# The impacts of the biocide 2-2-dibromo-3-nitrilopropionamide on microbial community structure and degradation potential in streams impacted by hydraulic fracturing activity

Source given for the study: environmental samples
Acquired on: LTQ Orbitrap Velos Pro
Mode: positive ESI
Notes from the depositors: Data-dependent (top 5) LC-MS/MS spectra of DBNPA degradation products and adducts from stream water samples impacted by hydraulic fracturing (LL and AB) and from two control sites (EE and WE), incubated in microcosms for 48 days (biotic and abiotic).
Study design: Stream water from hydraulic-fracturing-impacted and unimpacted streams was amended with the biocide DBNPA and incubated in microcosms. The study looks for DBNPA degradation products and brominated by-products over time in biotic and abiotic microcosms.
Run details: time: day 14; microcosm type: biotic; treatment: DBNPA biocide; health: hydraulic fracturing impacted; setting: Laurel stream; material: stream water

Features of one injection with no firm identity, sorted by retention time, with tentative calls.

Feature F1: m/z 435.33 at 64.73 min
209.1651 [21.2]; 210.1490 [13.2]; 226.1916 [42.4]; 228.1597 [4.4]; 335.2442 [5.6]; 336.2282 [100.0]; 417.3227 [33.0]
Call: No confident match or formula.

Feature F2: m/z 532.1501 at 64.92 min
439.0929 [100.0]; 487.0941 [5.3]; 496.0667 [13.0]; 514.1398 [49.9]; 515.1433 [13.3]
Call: Unassigned.

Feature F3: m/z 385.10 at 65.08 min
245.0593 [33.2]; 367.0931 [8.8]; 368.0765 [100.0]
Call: No annotation.

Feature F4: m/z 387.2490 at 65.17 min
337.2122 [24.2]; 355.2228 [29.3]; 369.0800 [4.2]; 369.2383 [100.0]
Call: Not annotated.

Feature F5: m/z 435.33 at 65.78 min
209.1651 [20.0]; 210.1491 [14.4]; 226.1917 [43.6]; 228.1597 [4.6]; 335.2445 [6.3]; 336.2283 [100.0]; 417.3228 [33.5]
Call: Not annotated.

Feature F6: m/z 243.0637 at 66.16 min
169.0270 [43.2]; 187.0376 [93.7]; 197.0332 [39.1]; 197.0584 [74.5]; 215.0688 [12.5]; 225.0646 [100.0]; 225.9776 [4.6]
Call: Unknown.

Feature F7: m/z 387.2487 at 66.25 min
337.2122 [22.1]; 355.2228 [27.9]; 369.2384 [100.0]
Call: No confident match or formula.

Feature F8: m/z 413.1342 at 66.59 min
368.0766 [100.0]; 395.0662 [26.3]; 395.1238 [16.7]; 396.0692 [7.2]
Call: No confident match or formula.

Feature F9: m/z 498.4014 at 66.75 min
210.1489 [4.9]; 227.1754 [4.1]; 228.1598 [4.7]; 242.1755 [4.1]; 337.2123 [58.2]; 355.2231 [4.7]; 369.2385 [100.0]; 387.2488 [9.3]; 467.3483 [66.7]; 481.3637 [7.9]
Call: Unassigned.

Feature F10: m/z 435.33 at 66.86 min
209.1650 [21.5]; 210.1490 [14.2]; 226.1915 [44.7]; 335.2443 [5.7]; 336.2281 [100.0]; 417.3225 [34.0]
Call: Not annotated.

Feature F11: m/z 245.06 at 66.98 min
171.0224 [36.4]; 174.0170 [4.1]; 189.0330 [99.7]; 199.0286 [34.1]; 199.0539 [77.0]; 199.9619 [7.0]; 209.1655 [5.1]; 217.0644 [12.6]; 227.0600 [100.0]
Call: No annotation.

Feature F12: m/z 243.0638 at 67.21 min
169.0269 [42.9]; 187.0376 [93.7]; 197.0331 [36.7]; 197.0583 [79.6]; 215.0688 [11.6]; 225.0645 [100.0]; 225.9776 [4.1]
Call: Unassigned.

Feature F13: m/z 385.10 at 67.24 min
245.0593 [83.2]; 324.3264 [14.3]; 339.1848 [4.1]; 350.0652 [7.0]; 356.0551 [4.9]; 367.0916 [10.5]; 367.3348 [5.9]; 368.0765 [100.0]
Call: Unknown.

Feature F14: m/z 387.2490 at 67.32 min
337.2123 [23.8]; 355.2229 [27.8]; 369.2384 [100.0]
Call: No confident match or formula.

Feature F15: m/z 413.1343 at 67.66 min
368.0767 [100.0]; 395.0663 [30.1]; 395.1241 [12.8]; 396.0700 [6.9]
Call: Unknown.
